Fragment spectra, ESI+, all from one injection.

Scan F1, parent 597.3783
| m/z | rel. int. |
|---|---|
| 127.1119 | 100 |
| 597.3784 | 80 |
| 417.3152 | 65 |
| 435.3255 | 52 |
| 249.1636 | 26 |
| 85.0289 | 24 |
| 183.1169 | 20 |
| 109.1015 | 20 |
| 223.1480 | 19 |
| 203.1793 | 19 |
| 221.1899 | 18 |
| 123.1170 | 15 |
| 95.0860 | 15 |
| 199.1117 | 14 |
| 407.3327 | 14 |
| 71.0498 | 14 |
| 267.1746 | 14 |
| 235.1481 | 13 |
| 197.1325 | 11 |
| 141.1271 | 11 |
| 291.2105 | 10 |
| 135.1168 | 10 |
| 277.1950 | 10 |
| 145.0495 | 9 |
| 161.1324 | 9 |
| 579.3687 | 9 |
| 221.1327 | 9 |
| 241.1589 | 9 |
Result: Tentative composition C36H53O7+. Eluted at 5.5 min.

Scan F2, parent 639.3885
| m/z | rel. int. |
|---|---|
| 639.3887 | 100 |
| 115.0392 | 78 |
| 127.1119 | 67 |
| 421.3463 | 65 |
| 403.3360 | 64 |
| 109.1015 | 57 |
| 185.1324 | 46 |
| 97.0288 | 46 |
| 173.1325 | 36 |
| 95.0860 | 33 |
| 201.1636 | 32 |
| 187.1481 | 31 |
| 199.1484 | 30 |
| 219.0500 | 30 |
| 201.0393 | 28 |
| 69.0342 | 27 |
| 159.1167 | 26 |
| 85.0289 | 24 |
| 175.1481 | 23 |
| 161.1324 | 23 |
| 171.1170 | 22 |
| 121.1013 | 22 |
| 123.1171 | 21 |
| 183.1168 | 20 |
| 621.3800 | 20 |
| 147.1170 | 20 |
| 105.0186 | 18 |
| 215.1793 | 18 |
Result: Tentative composition C38H55O8+. Eluted at 6.4 min.

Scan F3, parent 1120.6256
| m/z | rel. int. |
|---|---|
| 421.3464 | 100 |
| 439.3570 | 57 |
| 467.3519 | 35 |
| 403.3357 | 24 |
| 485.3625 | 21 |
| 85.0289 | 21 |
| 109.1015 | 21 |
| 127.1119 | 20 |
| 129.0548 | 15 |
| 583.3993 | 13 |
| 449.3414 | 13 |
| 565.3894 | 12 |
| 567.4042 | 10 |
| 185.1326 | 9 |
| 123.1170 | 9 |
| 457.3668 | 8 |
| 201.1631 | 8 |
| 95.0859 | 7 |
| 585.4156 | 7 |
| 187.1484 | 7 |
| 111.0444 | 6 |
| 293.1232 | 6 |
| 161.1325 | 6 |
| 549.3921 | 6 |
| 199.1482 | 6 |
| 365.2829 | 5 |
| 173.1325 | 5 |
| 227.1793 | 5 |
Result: Likely formula C55H90O22 ([M+NH4]+, ion C55H94NO22+). Eluted at 6.4 min.

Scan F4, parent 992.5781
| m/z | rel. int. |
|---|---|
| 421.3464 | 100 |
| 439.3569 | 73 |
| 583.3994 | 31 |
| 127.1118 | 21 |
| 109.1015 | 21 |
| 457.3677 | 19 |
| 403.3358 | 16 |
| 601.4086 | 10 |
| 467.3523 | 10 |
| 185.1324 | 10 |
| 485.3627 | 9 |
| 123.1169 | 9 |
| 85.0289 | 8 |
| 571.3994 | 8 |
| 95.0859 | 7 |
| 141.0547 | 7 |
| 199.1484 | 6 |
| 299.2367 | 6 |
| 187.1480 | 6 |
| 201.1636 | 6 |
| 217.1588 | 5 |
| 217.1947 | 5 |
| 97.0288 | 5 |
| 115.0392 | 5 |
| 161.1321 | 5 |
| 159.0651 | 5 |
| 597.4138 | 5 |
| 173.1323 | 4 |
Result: Tentative composition C49H86NO19+. Eluted at 6.1 min.

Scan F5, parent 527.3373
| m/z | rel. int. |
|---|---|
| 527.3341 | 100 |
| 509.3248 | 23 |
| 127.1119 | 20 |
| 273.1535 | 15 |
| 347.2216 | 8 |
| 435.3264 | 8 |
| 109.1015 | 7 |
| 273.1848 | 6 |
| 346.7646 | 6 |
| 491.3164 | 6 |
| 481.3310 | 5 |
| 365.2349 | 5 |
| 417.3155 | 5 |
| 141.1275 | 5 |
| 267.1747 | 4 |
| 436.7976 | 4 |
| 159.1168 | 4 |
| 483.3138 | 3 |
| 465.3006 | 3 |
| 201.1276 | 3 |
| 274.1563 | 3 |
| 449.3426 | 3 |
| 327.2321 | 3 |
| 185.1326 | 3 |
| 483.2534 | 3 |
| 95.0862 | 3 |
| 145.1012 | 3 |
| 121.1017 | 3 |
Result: Neutral losses: 2 H2O to 491.3164. Low-mass fragments fit 159.1168 C12H15+, 145.1012 C11H13+, 121.1017 C9H13+, 109.1015 C8H13+, 95.0862 C7H11+. Eluted at 5.5 min.

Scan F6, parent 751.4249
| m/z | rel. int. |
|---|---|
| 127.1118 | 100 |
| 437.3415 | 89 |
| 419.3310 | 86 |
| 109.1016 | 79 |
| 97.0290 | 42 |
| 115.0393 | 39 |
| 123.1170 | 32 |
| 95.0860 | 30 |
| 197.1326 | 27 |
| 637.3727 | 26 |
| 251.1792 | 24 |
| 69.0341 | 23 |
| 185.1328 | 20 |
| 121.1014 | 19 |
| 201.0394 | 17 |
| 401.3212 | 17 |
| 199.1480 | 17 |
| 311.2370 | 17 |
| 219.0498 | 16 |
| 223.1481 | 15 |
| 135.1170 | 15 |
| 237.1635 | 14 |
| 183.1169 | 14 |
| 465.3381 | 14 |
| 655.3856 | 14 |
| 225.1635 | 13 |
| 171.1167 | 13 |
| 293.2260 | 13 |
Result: Likely formula C40H62O13 ([M+H]+, ion C40H63O13+). Eluted at 5.5 min.

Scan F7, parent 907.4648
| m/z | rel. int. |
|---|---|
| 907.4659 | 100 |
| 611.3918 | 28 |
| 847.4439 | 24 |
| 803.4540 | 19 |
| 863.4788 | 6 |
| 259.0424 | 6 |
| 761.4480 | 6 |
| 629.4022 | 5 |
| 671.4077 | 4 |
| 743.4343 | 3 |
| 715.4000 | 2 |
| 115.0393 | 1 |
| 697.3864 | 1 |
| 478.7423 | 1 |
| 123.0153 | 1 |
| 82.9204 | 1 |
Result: Tentative composition C45H72NaO17+. Eluted at 6.4 min.

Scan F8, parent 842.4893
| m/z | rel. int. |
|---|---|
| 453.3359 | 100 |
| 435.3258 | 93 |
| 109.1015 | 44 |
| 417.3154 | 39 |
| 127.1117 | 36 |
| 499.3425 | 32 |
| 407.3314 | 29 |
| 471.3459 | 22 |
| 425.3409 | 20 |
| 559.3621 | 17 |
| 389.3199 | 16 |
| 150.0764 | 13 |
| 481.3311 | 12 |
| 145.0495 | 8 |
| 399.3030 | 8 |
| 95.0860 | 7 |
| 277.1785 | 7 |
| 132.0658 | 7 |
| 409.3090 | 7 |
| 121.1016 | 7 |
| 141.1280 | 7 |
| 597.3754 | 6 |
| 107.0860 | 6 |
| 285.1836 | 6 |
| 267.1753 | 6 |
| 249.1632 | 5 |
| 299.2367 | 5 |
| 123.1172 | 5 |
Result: Likely formula C43H68O15 ([M+NH4]+, ion C43H72NO15+). Eluted at 5.6 min.

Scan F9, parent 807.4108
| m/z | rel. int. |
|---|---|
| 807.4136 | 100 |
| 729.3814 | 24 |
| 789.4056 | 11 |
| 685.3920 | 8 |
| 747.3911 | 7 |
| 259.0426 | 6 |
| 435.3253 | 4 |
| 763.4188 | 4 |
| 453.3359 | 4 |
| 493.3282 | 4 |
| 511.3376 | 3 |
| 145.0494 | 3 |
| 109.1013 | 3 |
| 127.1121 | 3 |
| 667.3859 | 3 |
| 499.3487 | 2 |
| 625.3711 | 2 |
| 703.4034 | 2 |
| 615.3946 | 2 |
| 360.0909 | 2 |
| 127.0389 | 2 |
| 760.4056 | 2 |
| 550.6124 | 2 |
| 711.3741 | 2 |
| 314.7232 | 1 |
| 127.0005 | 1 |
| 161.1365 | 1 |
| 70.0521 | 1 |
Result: Tentative composition C40H64NaO15+. Another ion of the same compound would help confirm this. Eluted at 5.7 min.

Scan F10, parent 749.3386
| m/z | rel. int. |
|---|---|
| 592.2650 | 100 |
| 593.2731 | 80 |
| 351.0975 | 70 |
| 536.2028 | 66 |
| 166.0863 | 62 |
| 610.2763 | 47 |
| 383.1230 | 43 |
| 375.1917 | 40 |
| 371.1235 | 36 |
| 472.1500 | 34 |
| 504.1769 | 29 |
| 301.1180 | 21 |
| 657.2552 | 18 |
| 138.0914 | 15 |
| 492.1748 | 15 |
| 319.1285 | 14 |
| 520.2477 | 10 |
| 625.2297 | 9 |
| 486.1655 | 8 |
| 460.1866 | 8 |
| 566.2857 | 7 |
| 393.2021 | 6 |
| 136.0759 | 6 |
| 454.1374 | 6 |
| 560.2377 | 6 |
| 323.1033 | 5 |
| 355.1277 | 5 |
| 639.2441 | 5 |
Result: Tentative composition C36H54NaO15+. This scan alone may not settle the call. Eluted at 6.2 min.

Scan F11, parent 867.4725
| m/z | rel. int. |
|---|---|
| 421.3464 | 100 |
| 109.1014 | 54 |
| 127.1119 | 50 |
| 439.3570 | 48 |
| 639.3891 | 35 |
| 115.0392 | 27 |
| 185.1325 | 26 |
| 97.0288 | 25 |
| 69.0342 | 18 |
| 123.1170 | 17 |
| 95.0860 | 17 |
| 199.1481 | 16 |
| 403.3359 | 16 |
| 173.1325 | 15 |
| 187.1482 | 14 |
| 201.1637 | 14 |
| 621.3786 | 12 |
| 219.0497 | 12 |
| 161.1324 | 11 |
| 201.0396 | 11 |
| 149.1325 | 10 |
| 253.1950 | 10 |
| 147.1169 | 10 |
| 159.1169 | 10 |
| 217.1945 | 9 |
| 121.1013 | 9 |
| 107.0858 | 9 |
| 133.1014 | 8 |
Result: Likely formula C45H70O16 ([M+H]+, ion C45H71O16+). Likely class: Steroids and steroid derivatives. Eluted at 6.3 min.

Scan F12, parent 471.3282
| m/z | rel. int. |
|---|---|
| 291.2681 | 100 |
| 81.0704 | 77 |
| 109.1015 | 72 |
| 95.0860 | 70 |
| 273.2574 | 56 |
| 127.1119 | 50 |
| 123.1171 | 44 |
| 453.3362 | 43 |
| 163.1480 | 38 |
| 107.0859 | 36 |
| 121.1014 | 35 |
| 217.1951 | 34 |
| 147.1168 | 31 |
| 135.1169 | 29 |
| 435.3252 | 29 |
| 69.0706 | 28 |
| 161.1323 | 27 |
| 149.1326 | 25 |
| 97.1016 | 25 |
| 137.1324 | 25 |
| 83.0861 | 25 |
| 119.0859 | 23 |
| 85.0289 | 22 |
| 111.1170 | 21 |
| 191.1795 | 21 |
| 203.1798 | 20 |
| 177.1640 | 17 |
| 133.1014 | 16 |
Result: Candidate ion formulas, none certain: C33H43O2+ 0.21. Low-mass fragments fit 163.1480 C12H19+, 147.1168 C11H15+, 135.1169 C10H15+, 121.1014 C9H13+, 109.1015 C8H13+, 107.0859 C8H11+, 95.0860 C7H11+, 81.0704 C6H9+. Eluted at 5.5 min.

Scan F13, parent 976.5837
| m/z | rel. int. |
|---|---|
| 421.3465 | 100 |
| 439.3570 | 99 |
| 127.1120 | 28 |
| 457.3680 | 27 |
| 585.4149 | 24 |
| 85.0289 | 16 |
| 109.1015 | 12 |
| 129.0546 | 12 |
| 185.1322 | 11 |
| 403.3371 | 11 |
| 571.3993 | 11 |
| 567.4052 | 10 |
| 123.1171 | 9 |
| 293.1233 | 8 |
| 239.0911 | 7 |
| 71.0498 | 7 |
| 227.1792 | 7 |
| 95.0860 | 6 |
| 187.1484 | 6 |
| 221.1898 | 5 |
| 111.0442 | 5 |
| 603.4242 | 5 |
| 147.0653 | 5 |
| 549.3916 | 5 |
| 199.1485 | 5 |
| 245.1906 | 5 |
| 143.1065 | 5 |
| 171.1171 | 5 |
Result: Likely formula C49H82O18 ([M+NH4]+, ion C49H86NO18+). Eluted at 6.1 min.
Candidates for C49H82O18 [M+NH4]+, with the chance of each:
COC1C=C2C3CC(C)(C)CCC3(CO)C(O)CC2(C)C2(C)CCC3C(C)(C)C(OC4OC(COC5OC(CO)C(O)C(O)C5O)C(OC5OC(C)C(O)C(O)C5O)C(O)C4O)CCC3(C)C12, p=44%
CC1OC(OC2C(COC3OC(CO)C(O)C(O)C3O)OC(CC3CCC4(C)C(CCC5(C)C4C(O)C=C4C6CC(C)(C)CCC6(CO)C(O)CC45C)C3(C)CO)C(O)C2O)C(O)C(O)C1O, p=4%
none of these, p=52%

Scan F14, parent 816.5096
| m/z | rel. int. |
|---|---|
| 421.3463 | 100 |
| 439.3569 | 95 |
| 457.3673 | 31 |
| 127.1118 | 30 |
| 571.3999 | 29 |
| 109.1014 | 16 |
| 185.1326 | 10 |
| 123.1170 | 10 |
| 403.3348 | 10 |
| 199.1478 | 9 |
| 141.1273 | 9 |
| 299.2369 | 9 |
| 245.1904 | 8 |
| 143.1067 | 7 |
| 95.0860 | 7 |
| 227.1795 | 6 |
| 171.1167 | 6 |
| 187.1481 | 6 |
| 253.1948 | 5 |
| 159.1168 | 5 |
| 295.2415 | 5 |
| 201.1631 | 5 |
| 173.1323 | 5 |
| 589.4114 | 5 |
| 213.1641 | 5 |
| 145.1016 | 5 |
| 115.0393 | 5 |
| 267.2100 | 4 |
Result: Likely formula C42H70O14 ([M+NH4]+, ion C42H74NO14+). Eluted at 6.1 min.

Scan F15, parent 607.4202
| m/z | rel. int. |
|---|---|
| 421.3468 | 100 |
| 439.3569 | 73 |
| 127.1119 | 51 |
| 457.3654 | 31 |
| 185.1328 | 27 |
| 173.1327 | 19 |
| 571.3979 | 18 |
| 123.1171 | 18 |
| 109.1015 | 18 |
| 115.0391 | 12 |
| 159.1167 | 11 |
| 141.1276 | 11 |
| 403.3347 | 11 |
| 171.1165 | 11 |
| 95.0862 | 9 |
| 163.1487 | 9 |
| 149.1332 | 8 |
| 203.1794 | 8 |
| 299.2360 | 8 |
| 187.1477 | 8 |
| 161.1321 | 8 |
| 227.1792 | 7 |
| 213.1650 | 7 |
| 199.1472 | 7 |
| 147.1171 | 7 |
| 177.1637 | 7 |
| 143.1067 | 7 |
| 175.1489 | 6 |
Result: Likely formula C35H58O8 ([M+H]+, ion C35H59O8+). Eluted at 5.6 min.

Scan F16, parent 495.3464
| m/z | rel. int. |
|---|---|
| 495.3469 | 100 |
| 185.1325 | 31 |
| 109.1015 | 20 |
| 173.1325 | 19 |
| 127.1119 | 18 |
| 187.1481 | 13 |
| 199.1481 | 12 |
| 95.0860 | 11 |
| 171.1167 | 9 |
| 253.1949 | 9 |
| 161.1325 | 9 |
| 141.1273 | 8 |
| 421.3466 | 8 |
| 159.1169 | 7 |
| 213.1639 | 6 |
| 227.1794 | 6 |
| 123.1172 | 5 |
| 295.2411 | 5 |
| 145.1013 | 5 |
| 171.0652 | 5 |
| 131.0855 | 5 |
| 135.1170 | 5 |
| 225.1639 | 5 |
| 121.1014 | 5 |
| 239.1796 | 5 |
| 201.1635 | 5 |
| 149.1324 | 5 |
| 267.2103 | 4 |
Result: Tentative composition C30H48NaO4+. Another ion of the same compound would help confirm this. Eluted at 6.1 min.

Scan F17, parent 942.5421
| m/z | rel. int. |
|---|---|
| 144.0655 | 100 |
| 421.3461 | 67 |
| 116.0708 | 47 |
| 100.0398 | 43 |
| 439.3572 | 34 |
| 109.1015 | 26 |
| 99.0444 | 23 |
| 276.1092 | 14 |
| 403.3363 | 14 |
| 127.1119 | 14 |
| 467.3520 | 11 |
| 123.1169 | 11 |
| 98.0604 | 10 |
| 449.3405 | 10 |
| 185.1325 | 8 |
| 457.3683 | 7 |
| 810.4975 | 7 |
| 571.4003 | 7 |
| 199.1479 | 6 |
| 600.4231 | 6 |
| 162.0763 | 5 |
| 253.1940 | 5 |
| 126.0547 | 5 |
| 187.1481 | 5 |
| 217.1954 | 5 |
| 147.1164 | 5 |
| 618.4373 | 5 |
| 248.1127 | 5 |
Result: Tentative composition C48H80NO17+. Eluted at 5.7 min.

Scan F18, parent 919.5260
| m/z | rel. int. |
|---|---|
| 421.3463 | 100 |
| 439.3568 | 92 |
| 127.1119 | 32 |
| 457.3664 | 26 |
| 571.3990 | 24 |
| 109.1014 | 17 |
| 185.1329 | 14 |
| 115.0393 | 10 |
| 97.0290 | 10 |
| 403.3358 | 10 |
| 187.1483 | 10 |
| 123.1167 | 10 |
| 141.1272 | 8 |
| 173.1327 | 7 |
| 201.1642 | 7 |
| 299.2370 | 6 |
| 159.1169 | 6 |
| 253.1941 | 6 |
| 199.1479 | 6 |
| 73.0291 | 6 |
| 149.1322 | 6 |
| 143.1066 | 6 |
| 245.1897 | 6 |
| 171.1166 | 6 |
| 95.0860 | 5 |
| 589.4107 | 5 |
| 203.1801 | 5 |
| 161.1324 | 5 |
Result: Likely formula C46H78O18 ([M+H]+, ion C46H79O18+). Eluted at 5.6 min.

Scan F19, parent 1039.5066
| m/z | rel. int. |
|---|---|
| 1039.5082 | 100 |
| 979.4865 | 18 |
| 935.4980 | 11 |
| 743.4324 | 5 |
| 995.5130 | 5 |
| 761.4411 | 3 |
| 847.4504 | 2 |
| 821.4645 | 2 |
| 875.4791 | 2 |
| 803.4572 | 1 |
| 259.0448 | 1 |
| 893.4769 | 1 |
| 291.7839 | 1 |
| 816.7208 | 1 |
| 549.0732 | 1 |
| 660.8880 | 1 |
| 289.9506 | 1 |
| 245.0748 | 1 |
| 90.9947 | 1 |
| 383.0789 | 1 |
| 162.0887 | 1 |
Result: Tentative composition C50H80NaO21+. Eluted at 6.2 min.

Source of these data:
Organism or sample type: Astragalus canadensis
Acquired on: Orbitrap Fusion
Study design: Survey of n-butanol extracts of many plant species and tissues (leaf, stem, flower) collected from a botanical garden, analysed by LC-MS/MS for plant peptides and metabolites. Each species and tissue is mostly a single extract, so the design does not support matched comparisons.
Setting: botanical garden, adult live plants
Dataset: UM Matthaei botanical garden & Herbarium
